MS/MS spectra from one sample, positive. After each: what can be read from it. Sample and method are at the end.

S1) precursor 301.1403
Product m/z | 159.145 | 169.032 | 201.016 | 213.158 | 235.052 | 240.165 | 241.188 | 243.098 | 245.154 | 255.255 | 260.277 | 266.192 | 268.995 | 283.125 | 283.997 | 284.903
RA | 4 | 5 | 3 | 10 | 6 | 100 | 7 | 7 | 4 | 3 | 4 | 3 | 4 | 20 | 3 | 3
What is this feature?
Ion formula probably C16H22NaO4+. A better scan would help confirm this. Much of the strong signal is not assigned to this ion. RT 10.1 min.

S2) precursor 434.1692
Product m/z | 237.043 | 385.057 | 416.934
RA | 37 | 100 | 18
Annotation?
Ion formula probably C22H26F2N3O2S+. A better scan would help confirm this. Much of the strong signal is not assigned to this ion. RT 10.1 min.

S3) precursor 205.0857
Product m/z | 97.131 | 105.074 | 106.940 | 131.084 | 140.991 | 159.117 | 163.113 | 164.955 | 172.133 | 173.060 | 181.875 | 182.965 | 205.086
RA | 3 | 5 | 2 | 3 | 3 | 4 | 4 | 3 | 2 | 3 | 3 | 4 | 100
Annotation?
Ion formula probably C12H13O3+. A better scan would help confirm this. RT 10.2 min.

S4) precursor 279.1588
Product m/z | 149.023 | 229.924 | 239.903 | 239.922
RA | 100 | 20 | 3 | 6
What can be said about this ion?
C16H23O4+; most likely C16H22O4 as [M+H]+. No structure assigned. Likely class: Benzene and substituted derivatives. Confidence 0.92. RT 10.2 min.
Structure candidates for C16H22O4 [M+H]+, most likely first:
  Dibutyl phthalate, CCCCOC(=O)c1ccccc1C(=O)OCCCC 0.30
  Diisobutyl phthalate, CC(C)COC(=O)c1ccccc1C(=O)OCC(C)C 0.08
  MEHP, CCCCC(CC)COC(=O)c1ccccc1C(=O)O 0.05
  Octyl hydrogen phthalate, CCCCCCCCOC(=O)c1ccccc1C(=O)O 0.05
  none of these 0.52
Peaks:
  149.023 C8H5O3+

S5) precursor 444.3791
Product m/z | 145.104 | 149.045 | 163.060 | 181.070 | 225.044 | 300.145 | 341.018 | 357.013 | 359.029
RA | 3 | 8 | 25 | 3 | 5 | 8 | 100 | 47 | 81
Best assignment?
Reads as siloxane background ion. Confidence 0.95. RT 10.2 min.

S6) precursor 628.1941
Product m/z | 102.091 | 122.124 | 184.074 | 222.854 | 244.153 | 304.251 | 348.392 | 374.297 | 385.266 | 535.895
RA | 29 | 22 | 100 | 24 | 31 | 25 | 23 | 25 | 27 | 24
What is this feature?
Reads as siloxane background ion. A better scan would help confirm this. Confidence 0.93. RT 10.2 min.

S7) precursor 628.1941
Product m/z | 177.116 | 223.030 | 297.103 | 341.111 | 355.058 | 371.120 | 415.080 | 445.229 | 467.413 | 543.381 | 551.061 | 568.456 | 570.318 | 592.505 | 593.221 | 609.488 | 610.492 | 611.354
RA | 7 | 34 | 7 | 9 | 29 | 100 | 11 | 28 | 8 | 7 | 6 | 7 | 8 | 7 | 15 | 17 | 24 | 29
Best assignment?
Reads as siloxane background ion. A better scan would help confirm this. Confidence 0.93. RT 10.3 min.

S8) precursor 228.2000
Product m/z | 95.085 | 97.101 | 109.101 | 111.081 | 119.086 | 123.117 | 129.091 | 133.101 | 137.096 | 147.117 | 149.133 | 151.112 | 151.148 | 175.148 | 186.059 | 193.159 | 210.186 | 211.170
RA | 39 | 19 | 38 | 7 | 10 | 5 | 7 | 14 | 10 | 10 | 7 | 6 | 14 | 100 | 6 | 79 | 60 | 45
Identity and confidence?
Formula: undetermined. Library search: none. RT 10.3 min.

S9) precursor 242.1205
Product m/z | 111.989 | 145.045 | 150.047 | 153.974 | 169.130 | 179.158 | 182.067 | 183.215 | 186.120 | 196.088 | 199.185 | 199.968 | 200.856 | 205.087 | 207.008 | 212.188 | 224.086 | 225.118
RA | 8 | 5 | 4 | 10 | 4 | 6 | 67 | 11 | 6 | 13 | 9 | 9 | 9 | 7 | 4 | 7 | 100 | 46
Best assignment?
Ion formula probably C12H20NO2S+. Confidence 0.84. RT 10.3 min.
Peaks:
  224.086 C12H16O2S+•
  225.118 C12H19NOS+•

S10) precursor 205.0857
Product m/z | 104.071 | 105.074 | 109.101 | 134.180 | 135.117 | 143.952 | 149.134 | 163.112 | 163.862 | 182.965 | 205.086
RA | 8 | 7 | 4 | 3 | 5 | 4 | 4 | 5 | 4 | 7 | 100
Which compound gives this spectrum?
Ion formula probably C12H13O3+. A better scan would help confirm this. RT 10.4 min.

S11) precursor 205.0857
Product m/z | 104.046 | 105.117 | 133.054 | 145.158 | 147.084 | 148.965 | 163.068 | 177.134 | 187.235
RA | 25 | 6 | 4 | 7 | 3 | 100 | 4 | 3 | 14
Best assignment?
Ion formula probably C12H13O3+. A better scan would help confirm this. Much of the strong signal is not assigned to this ion. RT 10.4 min.

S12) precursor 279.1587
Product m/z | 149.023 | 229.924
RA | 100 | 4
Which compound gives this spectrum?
C16H23O4+; most likely C16H22O4 as [M+H]+. No structure assigned. Likely class: Benzene and substituted derivatives. Confidence 0.92. RT 10.4 min.
Structure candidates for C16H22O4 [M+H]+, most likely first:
  Dibutyl phthalate, CCCCOC(=O)c1ccccc1C(=O)OCCCC 0.30
  Diisobutyl phthalate, CC(C)COC(=O)c1ccccc1C(=O)OCC(C)C 0.08
  MEHP, CCCCC(CC)COC(=O)c1ccccc1C(=O)O 0.05
  Octyl hydrogen phthalate, CCCCCCCCOC(=O)c1ccccc1C(=O)O 0.05
  none of these 0.52
Peaks:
  149.023 C8H5O3+

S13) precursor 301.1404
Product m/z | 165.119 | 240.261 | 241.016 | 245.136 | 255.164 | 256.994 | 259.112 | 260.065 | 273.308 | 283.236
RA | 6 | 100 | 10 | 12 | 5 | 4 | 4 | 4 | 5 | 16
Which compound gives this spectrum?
Ion formula C16H22NaO4+; adduct and structure open. Another ion of the same compound would help confirm this. Much of the strong signal is not assigned to this ion. RT 10.5 min.

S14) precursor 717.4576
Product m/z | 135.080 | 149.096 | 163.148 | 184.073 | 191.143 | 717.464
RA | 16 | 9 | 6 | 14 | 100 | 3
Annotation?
Likely Antioxidant TH-1790, Cc1cc(C(C)(C)C)c(O)c(C)c1Cn1c(=O)n(Cc2c(C)cc(C(C)(C)C)c(O)c2C)c(=O)n(Cc2c(C)cc(C(C)(C)C)c(O)c2C)c1=O (C42H57N3O6, [M+NH4]+). Confidence 0.82. RT 10.5 min.
Structure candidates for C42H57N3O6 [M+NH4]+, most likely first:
  Antioxidant TH-1790, Cc1cc(C(C)(C)C)c(O)c(C)c1Cn1c(=O)n(Cc2c(C)cc(C(C)(C)C)c(O)c2C)c(=O)n(Cc2c(C)cc(C(C)(C)C)c(O)c2C)c1=O 0.82
  none of these 0.18
Peaks:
  135.080 C9H11O+
  149.096 C10H13O+
  163.148 C12H19+
  191.143 C13H19O+
  717.464 C42H61N4O6+ (precursor)

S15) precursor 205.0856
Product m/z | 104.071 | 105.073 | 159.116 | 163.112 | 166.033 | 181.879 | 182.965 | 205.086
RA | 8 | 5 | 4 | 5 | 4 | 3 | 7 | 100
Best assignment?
Ion formula probably C12H13O3+. A better scan would help confirm this. RT 10.5 min.

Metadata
Mass spectrometer: LTQ Velos ETD
Run type: pooled QC
Method: LC-MS/MS lipidomics positive mode
Study: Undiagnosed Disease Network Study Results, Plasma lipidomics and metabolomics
